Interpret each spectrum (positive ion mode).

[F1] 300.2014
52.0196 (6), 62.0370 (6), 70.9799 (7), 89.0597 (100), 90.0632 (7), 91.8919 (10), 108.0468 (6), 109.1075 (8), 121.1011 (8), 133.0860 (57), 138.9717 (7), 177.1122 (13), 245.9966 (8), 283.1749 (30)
Tentatively Hexaethylene glycol, OCCOCCOCCOCCOCCOCCO (C12H26O7, [M+NH4]+). Likely class: Organooxygen compounds. Confidence 0.65. RT = 2.8 min.
Fragment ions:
- 89.0597 C4H9O2+
- 121.1011 C9H13+
- 133.0860 C6H13O3+
- 283.1749 C12H27O7+ (loss of NH3)
Ranked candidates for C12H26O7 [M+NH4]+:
- Hexaethylene glycol, OCCOCCOCCOCCOCCOCCO 65%
- none of these 35%

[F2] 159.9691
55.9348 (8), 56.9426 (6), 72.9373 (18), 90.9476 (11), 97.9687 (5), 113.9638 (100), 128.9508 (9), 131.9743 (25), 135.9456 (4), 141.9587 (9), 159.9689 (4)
Likely inorganic or metal-containing ion. Confidence 0.80. RT = 0.4 min

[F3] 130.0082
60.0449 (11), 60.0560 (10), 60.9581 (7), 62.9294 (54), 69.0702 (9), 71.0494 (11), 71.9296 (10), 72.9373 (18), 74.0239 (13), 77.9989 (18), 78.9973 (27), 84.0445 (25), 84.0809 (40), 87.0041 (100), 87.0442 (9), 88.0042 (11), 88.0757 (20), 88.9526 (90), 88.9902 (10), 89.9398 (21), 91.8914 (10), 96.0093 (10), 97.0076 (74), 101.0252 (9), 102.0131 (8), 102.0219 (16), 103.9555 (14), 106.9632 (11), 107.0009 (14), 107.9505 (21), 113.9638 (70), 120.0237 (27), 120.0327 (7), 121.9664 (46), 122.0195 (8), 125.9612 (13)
No confident match or formula. RT = 2.4 min

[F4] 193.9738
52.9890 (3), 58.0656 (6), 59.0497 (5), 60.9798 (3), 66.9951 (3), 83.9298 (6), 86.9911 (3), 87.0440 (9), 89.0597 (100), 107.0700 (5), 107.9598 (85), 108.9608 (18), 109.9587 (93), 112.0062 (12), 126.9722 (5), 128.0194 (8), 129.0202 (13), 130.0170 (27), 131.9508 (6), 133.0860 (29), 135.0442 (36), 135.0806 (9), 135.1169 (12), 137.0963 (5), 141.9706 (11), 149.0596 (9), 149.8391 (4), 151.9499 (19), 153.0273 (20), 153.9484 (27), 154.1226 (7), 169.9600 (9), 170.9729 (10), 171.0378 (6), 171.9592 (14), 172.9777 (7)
Unknown. RT = 3.5 min

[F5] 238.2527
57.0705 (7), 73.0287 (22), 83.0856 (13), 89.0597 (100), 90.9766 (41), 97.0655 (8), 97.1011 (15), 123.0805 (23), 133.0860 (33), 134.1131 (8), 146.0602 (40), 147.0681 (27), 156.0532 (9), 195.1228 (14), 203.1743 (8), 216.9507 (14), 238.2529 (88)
Tentative composition C16H32N+. Possibly formed in the source. Much of the strong signal is not assigned to this ion. RT = 4.3 min

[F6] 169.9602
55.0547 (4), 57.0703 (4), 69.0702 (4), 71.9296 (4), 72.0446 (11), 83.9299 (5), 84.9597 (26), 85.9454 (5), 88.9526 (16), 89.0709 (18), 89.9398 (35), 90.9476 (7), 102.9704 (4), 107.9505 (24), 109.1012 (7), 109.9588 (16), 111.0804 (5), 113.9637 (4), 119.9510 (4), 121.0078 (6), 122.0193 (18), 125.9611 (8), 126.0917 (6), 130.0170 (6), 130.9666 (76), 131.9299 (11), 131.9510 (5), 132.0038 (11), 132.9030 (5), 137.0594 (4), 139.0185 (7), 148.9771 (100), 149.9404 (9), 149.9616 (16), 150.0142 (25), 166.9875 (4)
Likely inorganic or metal-containing ion. Confidence 0.80. RT = 1.7 min

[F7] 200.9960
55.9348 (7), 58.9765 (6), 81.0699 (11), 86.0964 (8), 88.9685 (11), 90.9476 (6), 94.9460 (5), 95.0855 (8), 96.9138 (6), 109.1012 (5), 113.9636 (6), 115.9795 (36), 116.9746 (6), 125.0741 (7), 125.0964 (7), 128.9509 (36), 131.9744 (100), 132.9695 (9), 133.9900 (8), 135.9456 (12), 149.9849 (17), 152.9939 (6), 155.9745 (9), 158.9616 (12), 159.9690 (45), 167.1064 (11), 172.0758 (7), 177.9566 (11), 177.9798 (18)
Likely inorganic or metal-containing ion. Confidence 0.80. RT = 3.3 min

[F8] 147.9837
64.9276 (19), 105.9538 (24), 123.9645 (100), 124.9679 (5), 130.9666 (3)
Likely inorganic or metal-containing ion. Confidence 0.80. RT = 0.5 min

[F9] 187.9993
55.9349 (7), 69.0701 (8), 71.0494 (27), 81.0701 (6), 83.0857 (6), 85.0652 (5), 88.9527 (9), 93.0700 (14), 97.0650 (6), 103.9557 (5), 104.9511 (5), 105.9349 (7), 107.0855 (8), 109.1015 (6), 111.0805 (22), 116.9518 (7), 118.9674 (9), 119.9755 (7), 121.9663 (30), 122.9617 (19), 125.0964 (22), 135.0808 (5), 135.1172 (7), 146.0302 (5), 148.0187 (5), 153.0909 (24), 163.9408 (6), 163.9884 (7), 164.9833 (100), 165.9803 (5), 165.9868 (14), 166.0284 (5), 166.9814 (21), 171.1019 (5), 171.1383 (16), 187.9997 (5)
Reads as iron adduct ion (FeC3H8N4O2+). Confidence 0.87. RT = 2.4 min

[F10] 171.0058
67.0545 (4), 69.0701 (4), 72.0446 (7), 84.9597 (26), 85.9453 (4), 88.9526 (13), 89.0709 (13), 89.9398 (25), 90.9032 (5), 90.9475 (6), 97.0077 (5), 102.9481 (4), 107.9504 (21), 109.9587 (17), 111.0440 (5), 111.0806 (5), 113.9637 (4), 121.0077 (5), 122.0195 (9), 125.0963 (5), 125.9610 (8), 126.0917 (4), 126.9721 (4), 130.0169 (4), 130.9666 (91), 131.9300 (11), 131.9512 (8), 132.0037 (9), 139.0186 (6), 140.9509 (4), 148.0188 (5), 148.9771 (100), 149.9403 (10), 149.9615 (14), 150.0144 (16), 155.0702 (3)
Likely inorganic or metal-containing ion. Confidence 0.80. RT = 1.2 min

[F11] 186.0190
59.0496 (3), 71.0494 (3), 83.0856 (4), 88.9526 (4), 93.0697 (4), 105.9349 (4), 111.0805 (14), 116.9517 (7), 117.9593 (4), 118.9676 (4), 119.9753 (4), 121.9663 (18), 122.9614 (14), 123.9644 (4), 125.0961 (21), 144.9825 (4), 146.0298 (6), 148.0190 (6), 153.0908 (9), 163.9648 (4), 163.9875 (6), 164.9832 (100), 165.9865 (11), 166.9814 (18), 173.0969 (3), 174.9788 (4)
Likely inorganic or metal-containing ion. Confidence 0.80. RT = 2.8 min

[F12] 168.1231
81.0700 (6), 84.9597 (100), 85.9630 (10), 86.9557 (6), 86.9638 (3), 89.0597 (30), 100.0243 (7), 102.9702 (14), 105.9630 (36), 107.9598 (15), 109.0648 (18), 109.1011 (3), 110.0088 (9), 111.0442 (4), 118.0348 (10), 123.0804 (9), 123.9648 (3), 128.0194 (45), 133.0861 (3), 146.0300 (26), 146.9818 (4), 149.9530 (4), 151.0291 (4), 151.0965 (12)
The ion is C6H18NO4+. Much of the strong signal is not assigned to this ion. RT = 1.0 min

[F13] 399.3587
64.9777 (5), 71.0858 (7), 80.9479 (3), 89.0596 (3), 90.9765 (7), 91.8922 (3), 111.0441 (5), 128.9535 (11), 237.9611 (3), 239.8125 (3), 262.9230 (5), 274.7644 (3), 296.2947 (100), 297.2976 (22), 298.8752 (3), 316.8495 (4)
C23H47N2O3+; most likely C23H46N2O3 as [M+H]+. No structure assigned. This scan alone may not settle the call. Confidence 0.88. RT = 5.2 min.
Fragment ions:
- 71.0858 C5H11+
- 111.0441 C6H7O2+
- 296.2947 C19H38NO+
Ranked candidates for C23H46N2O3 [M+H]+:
- pendecamaine, CCCCCCCCCCCCCCCC(=O)NCCC[N+](C)(C)CC(=O)[O-] 41%
- none of these 59%

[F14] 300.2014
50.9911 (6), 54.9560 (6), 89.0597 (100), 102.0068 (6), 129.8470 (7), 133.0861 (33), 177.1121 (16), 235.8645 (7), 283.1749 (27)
Tentatively Hexaethylene glycol, OCCOCCOCCOCCOCCOCCO (C12H26O7, [M+NH4]+). Confidence 0.66. RT = 3.4 min.
Fragment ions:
- 89.0597 C4H9O2+
- 133.0861 C6H13O3+
- 283.1749 C12H27O7+ (loss of NH3)
Ranked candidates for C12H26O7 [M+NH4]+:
- Hexaethylene glycol, OCCOCCOCCOCCOCCOCCO 66%
- none of these 34%

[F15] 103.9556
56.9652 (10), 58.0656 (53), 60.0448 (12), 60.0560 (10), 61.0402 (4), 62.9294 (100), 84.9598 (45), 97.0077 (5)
Unassigned. RT = 0.7 min

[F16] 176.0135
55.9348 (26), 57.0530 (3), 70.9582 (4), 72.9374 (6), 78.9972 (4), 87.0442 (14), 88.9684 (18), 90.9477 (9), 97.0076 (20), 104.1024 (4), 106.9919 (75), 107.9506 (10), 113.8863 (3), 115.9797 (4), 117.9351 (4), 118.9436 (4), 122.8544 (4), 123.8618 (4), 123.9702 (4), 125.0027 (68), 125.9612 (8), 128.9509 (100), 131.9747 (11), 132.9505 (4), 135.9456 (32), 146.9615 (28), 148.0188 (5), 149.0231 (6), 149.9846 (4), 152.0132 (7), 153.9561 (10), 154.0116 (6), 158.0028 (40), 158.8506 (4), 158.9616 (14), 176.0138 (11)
Neutral losses: H2O to 158.0028. RT = 2.0 min

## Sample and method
Mass spectrometer: Q Exactive
Run details: a blank or control run
Study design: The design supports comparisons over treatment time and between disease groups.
Project: Untargeted Metabolomics Samples UCSD
Repository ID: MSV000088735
